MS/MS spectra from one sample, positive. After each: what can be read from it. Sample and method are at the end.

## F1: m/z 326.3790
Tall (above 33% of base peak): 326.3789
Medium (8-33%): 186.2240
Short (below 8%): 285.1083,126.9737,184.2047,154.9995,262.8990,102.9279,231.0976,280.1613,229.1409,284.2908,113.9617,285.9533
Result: Ion formula probably C22H48N+. RT 6.3 min.

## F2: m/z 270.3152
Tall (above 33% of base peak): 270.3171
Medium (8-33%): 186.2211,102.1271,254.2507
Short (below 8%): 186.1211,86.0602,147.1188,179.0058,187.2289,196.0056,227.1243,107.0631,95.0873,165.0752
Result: Fragments with one fitting formula: 102.1271 C6H16N+. RT 6.4 min.

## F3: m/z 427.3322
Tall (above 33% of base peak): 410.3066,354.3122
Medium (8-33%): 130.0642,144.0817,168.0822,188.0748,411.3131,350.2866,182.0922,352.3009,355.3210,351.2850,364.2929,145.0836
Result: Ion formula probably C27H43N2O2+. This scan alone may not settle the call. RT 6.4 min.

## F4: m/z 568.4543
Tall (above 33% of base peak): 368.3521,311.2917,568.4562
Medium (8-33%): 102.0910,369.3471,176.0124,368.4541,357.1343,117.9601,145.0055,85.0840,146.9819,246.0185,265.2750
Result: Ion formula probably C33H62NO6+. This scan alone may not settle the call. RT 6.5 min.

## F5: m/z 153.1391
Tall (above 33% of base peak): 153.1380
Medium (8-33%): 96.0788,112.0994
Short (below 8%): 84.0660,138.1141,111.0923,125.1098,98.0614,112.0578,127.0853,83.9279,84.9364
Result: Ion formula C9H17N2+; adduct and structure open. This scan alone may not settle the call. RT 6.6 min.

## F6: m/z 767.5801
Tall (above 33% of base peak): 357.2782 [C24H37O2+],358.2782
Medium (8-33%): 339.2719,184.0742,321.2593
Short (below 8%): 431.2888,185.0742,767.5829 [C48H79O7+ precursor],117.9599,226.9532,713.5533,540.0150,294.9486,158.9639
Result: [M+H]+ of C48H78O7; a weak lead is CC(CCC(=O)OC1CC2CC(O)CCC2(C)C2CCC3(C)C(C(C)CCC(=O)O)CCC3C12)C1CCC2C3C(O)CC4CC(O)CCC4(C)C3CCC12C or something close to it. Likely class: Steroids and steroid derivatives. RT 6.6 min.

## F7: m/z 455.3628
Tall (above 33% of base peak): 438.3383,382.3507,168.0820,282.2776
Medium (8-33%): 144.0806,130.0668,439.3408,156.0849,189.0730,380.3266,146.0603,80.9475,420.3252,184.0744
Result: Ion formula probably C29H47N2O2+. This scan alone may not settle the call. RT 6.6 min.

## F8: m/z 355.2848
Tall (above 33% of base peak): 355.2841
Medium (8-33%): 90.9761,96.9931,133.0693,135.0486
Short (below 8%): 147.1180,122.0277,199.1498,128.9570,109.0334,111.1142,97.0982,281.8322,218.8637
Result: Ion formula probably C21H39O4+. This scan alone may not settle the call. RT 6.7 min.

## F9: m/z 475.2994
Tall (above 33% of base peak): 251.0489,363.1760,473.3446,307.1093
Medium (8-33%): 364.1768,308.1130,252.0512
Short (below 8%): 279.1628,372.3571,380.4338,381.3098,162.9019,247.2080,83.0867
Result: Ion formula probably C28H44O4P+. This scan alone may not settle the call. RT 6.7 min.

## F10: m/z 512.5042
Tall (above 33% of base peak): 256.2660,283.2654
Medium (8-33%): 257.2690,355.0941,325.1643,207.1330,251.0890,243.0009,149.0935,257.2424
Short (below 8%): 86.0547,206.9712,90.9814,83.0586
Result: Ion formula C32H66NO3+; adduct and structure open. This scan alone may not settle the call. RT 6.7 min.

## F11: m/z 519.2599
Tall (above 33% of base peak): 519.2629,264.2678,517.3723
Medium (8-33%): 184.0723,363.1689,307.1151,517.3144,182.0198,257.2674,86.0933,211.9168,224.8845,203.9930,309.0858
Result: Not annotated. RT 6.8 min.

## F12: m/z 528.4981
Tall (above 33% of base peak): 283.2622 [C18H35O2+],284.2661
Medium (8-33%): 528.5026 [C32H66NO4+ precursor],343.2313
Short (below 8%): 360.3068,161.0206,481.4795,177.1632 [C13H21+],225.0852,247.1082,91.0549 [C7H7+],339.2043,289.9358,343.9987
Result: Ion formula probably C32H66NO4+. Likely class: Fatty Acyls. RT 6.8 min.

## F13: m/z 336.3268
Tall (above 33% of base peak): 83.0846 [C6H11+],97.1005 [C7H13+],93.0694 [C7H9+],135.1156 [C10H15+],81.0715,97.0632,100.0750 [C5H10NO+],107.0854 [C8H11+]
Medium (8-33%): 109.1018 [C8H13+],184.1722,111.0779,149.1319 [C11H17+],139.1139,125.1008
Result: Ion formula probably C22H42NO+. RT 6.8 min.

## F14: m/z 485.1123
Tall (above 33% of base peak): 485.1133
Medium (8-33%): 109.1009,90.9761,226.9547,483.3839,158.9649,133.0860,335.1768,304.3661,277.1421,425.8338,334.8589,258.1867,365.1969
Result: Ion formula C23H21F3N2NaO3S+; adduct and structure open. This ion alone may not settle the call. RT 6.8 min.

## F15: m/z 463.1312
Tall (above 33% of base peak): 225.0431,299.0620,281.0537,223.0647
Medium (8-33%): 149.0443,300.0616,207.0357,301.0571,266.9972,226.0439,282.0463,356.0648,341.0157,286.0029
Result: Fragments with one fitting formula: 149.0443 C5H9O5+. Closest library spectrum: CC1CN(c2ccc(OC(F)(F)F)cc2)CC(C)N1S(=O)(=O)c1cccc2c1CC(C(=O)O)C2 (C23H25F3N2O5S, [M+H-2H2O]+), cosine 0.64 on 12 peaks; too weak to name it. RT 6.8 min.

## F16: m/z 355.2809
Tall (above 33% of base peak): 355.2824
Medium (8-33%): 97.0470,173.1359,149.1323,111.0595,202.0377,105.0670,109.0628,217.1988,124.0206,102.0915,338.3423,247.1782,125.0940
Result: Fragments with one fitting formula: 149.1323 C11H17+, 102.0915 C5H12NO+. RT 6.9 min.

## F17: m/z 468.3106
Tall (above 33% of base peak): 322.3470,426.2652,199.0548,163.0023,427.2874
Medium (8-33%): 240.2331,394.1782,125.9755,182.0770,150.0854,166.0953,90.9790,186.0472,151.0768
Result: Ion formula probably C29H42NO4+. This scan alone may not settle the call. Some main peaks are unassigned, so the spectrum may be mixed. RT 6.9 min.

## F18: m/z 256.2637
Tall (above 33% of base peak): 256.2634 [C16H34NO+ precursor]
Medium (8-33%): 88.0746 [C4H10NO+],102.0916 [C5H12NO+]
Short (below 8%): 116.1064 [C6H14NO+],158.1516,100.0760 [C5H10NO+],85.0643 [C5H9O+],97.1016 [C7H13+],115.9642,82.0645 [C5H8N+],214.2170 [C13H28NO+ (loss of C3H6)],116.9710,148.9556,130.1203
Result: Likely formula C16H33NO ([M+H]+, ion C16H34NO+). RT 6.9 min.

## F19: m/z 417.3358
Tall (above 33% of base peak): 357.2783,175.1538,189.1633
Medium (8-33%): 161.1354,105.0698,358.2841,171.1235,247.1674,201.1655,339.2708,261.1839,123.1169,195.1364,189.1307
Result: Ion formula C27H45O3+; adduct and structure open. RT 6.9 min.

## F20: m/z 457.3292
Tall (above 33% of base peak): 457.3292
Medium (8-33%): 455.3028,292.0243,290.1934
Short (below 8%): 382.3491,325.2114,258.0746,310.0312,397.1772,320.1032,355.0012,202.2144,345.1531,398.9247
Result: Ion formula probably C27H46NaO4+. This ion alone may not settle the call. RT 6.9 min.

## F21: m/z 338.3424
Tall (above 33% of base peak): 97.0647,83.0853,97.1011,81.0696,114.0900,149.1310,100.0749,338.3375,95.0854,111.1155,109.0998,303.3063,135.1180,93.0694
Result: Fragments with one fitting formula: 97.1011 C7H13+, 97.0647 C6H9O+, 95.0854 C7H11+, 93.0694 C7H9+, 83.0853 C6H11+, 81.0696 C6H9+. Tentative formulas, best first: C22H44NO+ (score 0.46, explains 46%). RT 7.0 min.

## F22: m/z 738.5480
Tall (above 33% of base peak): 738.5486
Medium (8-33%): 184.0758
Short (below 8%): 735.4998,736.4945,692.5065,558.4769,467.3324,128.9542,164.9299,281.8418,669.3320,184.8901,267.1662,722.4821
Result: Neutral losses: C2H6O to 692.5065. RT 7.0 min.

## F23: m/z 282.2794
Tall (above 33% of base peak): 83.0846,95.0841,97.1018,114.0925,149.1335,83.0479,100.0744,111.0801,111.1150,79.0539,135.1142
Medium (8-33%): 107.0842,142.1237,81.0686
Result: Ion formula C18H36NO+; adduct and structure open. RT 7.0 min.

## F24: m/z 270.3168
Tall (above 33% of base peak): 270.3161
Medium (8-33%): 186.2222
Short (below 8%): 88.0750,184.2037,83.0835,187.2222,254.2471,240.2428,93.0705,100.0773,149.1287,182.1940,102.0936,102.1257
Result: Ion formula probably C18H40N+. This scan alone may not settle the call. RT 7.0 min.

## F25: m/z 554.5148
Tall (above 33% of base peak): 264.2692 [C18H34N+],252.2695
Medium (8-33%): 282.2828,311.2939 [C20H39O2+],265.2715,551.6466,90.9775,283.2670,216.9228
Short (below 8%): 506.4990,226.9529,82.9444,552.6323,253.2690
Result: Likely the lipid Cer 34:1;O3 (C34H67NO4, [M+H]+). RT 7.0 min.

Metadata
Organism: Cellulosilyticum lentocellum
Instrument: maXis
Study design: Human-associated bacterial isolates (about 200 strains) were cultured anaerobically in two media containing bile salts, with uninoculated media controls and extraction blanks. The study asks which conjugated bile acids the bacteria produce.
Sample: extract: methanol; method: polar C18 reverse phase, positive ESI, maXis Q-ToF; time: 72 h anaerobic incubation; medium: fecal culture medium with bile salts; material: bacterial culture; strain: Lachnospiraceae sp. CC70A
Dataset: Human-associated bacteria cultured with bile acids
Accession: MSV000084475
